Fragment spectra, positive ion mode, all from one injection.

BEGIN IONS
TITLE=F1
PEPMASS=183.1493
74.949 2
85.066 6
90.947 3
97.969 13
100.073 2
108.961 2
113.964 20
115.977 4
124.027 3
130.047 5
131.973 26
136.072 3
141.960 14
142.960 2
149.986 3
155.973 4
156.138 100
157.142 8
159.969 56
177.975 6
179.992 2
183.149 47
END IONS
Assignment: Fragment formulas: 156.138 C9H18NO+, 85.066 C5H9O+. C10H19N2O+; most likely C10H18N2O as [M+H]+. No structure assigned. Eluted at 85 s.

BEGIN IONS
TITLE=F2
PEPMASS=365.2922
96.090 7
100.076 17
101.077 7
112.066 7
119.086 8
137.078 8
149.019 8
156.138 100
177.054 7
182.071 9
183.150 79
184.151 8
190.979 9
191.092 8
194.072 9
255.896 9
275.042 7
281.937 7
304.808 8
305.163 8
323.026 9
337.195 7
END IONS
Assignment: Ion formula C20H37N4O2+; adduct and structure open. This scan alone may not settle the call. Confidence 0.92. Eluted at 99 s.

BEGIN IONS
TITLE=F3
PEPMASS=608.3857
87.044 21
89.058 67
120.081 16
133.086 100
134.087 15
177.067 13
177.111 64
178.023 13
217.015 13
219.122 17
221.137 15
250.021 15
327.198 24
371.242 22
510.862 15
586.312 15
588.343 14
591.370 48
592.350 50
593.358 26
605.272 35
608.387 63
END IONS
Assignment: Main product ions: 592.350 C25H54NO14+, 133.086 C6H13O3+, 87.044 C4H7O2+. Ion formula C26H58NO14+; adduct and structure open. Eluted at 110 s.

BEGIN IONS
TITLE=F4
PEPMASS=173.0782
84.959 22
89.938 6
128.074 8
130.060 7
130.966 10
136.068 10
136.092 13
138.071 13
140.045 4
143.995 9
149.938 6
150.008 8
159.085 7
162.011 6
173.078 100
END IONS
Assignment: Best ion formula, uncertain: C6H14NaO4+. This ion alone may not settle the call. Eluted at 86 s.

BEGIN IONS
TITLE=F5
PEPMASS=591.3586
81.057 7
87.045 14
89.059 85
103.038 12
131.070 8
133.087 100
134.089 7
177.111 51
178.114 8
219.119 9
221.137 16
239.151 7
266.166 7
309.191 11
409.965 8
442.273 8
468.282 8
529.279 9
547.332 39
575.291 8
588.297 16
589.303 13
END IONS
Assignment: [M+H]+ of C26H54O14, probably HO-PEG13-OH, OCCOCCOCCOCCOCCOCCOCCOCCOCCOCCOCCOCCOCCO. Likely class: Organooxygen compounds. Confidence 0.86. Eluted at 111 s.
Ranked candidates for C26H54O14 [M+H]+: HO-PEG13-OH, OCCOCCOCCOCCOCCOCCOCCOCCOCCOCCOCCOCCOCCO: 86% | none of these: 14%

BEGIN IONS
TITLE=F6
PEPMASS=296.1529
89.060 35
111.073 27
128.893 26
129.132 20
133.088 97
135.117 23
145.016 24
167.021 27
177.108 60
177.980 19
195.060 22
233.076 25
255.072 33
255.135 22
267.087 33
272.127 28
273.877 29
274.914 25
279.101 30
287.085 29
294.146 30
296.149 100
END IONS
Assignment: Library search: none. No formula scored well. Low-mass fragments fit 135.117 C10H15+, 89.060 C4H9O2+. Often a marker: 89.060 (polyethylene glycol unit); isomers are possible. Eluted at 107 s.

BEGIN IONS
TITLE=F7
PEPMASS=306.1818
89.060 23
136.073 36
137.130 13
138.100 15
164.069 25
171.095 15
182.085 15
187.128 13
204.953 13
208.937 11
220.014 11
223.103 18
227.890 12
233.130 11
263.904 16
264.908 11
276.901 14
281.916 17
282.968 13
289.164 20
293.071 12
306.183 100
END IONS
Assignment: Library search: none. No formula scored well. Low-mass fragments fit 89.060 C4H9O2+. Often a marker: 89.060 (polyethylene glycol unit); isomers are possible. Eluted at 108 s.

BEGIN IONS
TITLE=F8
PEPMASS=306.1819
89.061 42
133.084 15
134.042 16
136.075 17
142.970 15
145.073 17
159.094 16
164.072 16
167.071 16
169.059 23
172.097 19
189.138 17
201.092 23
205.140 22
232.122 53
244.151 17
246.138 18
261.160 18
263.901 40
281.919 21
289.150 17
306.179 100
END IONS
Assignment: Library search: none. No formula scored well. Mass differences fit CH3NO to 261.160. Low-mass fragments fit 172.097 C8H14NO3+, 167.071 C9H11O3+, 89.061 C4H9O2+. Often a marker: 89.061 (polyethylene glycol unit); isomers are possible. Eluted at 104 s.

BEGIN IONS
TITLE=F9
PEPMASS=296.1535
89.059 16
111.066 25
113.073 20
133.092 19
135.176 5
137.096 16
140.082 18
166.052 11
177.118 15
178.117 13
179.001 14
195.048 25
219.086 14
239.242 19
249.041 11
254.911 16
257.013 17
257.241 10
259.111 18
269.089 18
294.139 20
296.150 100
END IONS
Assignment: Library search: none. No formula scored well. Low-mass fragments fit 111.066 C4H7N4+, 89.059 C4H9O2+. Often a marker: 89.059 (polyethylene glycol unit); isomers are possible. Eluted at 108 s.

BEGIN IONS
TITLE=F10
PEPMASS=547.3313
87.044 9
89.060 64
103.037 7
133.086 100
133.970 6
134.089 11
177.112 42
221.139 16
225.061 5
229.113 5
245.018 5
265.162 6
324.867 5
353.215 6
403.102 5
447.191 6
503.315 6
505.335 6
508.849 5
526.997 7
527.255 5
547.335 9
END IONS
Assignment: Fragment formulas: 353.215 C16H33O8+, 221.139 C10H21O5+, 177.112 C8H17O4+, 133.086 C6H13O3+, 89.060 C4H9O2+, 87.044 C4H7O2+. [M+H]+ of C24H50O13, probably dodecaethylene glycol, OCCOCCOCCOCCOCCOCCOCCOCCOCCOCCOCCOCCO. Confidence 0.85. Eluted at 77 s.
Ranked candidates for C24H50O13 [M+H]+: dodecaethylene glycol, OCCOCCOCCOCCOCCOCCOCCOCCOCCOCCOCCOCCO: 85% | none of these: 15%

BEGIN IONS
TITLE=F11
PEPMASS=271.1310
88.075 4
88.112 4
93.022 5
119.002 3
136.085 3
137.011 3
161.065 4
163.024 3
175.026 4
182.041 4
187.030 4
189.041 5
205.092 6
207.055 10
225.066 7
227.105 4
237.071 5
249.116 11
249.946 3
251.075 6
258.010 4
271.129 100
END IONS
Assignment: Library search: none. No formula scored well. Low-mass fragments fit 88.112 C5H14N+, 88.075 C4H10NO+. Eluted at 85 s.

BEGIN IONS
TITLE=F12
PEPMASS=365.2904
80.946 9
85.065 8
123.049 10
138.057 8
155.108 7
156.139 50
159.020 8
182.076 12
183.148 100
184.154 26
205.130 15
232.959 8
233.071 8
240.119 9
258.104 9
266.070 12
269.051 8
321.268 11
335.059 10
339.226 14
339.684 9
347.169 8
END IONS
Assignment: Ion formula C20H37N4O2+; adduct and structure open. This scan alone may not settle the call. Confidence 0.95. Eluted at 100 s.

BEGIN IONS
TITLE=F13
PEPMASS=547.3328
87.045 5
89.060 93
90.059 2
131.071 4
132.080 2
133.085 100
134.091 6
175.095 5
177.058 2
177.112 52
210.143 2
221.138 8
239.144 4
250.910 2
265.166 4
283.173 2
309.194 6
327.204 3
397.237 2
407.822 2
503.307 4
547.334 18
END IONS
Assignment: Fragments: 239.144 C17H19O+, 221.138 C10H21O5+, 177.112 C8H17O4+, 133.085 C6H13O3+, 89.060 C4H9O2+. Tentatively dodecaethylene glycol, OCCOCCOCCOCCOCCOCCOCCOCCOCCOCCOCCOCCO (C24H50O13, [M+H]+). Confidence 0.70. Eluted at 102 s.
Ranked candidates for C24H50O13 [M+H]+: dodecaethylene glycol, OCCOCCOCCOCCOCCOCCOCCOCCOCCOCCOCCOCCO: 70% | none of these: 30%

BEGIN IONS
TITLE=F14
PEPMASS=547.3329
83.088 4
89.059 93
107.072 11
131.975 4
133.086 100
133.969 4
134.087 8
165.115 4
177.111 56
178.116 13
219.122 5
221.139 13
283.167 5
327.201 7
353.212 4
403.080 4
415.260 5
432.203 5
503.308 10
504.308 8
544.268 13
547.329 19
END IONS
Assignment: Tentatively dodecaethylene glycol, OCCOCCOCCOCCOCCOCCOCCOCCOCCOCCOCCOCCO (C24H50O13, [M+H]+). Likely class: Organooxygen compounds. Confidence 0.67. Eluted at 78 s.
Ranked candidates for C24H50O13 [M+H]+: dodecaethylene glycol, OCCOCCOCCOCCOCCOCCOCCOCCOCCOCCOCCOCCO: 67% | none of these: 33%

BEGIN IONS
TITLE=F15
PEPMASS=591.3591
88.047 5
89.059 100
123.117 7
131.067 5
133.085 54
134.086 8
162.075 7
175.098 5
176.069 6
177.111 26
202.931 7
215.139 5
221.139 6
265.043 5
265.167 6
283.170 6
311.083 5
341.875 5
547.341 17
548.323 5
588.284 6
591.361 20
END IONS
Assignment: [M+H]+ of C26H54O14, probably HO-PEG13-OH, OCCOCCOCCOCCOCCOCCOCCOCCOCCOCCOCCOCCOCCO. Confidence 0.85. Eluted at 105 s.
Ranked candidates for C26H54O14 [M+H]+: HO-PEG13-OH, OCCOCCOCCOCCOCCOCCOCCOCCOCCOCCOCCOCCOCCO: 85% | none of these: 15%

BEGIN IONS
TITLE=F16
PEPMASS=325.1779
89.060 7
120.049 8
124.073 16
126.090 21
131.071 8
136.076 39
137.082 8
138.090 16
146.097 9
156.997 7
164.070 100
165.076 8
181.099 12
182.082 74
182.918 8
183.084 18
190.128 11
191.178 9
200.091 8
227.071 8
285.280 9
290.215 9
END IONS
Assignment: Best ion formula, uncertain: C16H25N2O5+. This scan alone may not settle the call. Confidence 0.61. Eluted at 81 s.

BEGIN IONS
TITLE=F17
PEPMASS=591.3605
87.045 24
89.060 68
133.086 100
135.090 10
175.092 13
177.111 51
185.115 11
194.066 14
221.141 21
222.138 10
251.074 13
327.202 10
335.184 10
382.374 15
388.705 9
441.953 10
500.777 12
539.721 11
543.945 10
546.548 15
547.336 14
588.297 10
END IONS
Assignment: Assigned ions: 133.086 C6H13O3+, 89.060 C4H9O2+. [M+H]+ of C26H54O14, probably HO-PEG13-OH, OCCOCCOCCOCCOCCOCCOCCOCCOCCOCCOCCOCCOCCO. Confidence 0.85. Eluted at 106 s.
Ranked candidates for C26H54O14 [M+H]+: HO-PEG13-OH, OCCOCCOCCOCCOCCOCCOCCOCCOCCOCCOCCOCCOCCO: 85% | none of these: 15%

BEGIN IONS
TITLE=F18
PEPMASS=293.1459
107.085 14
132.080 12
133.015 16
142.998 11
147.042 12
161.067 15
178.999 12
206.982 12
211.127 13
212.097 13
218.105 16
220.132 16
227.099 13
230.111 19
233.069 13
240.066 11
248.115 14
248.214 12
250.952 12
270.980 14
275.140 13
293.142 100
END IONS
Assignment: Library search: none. No formula scored well. Low-mass fragments fit 107.085 C8H11+. Eluted at 99 s.

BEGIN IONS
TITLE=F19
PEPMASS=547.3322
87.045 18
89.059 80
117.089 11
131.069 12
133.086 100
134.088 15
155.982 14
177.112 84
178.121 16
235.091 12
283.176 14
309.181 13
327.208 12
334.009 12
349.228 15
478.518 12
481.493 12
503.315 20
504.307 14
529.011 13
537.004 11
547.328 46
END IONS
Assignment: Fragments: 283.176 C12H27O7+, 177.112 C8H17O4+, 133.086 C6H13O3+, 89.059 C4H9O2+. [M+H]+ of C24H50O13, probably dodecaethylene glycol, OCCOCCOCCOCCOCCOCCOCCOCCOCCOCCOCCOCCO. Likely class: Organooxygen compounds. Confidence 0.82. Eluted at 76 s.
Ranked candidates for C24H50O13 [M+H]+: dodecaethylene glycol, OCCOCCOCCOCCOCCOCCOCCOCCOCCOCCOCCOCCO: 82% | OCCOCCOCCOCCOCCOCCCCOCCOCCOCCOCCOCCOO: 9% | COC(COCCOCCOCCOCCOCCOCCOCCOCCOCCOCCO)OC: 3% | none of these: 6%

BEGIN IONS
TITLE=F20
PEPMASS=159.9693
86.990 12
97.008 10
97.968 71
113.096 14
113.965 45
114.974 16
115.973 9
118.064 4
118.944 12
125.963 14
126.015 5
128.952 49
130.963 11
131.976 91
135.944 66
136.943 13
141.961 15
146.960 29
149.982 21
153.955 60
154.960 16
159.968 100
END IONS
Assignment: Reads as inorganic or metal-containing ion. Confidence 0.80. Eluted at 107 s.

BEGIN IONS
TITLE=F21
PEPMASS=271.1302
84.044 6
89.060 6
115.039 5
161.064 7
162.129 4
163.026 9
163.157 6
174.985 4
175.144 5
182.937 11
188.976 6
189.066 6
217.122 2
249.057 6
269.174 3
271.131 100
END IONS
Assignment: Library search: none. No formula scored well. Low-mass fragments fit 115.039 C5H7O3+, 89.060 C4H9O2+, 84.044 C4H6NO+. Often a marker: 89.060 (polyethylene glycol unit), 84.044 (glutamate or glutamine fragment); isomers are possible. Eluted at 75 s.

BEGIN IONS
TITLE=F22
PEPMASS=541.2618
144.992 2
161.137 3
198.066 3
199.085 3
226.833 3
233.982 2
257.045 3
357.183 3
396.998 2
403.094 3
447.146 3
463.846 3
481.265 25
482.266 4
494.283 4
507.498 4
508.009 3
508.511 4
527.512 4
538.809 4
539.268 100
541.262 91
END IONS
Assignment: Best ion formula, uncertain: C22H46KO12+. This ion alone may not settle the call. Eluted at 77 s.

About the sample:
Source: Homo sapiens
MS platform: maXis
Extract: 90% ethanol
Material: feces (swab extract)
Method: RP C18 LC-MS/MS positive, maXis qTOF
Study: AMG 500 antibiotics 09222016
MassIVE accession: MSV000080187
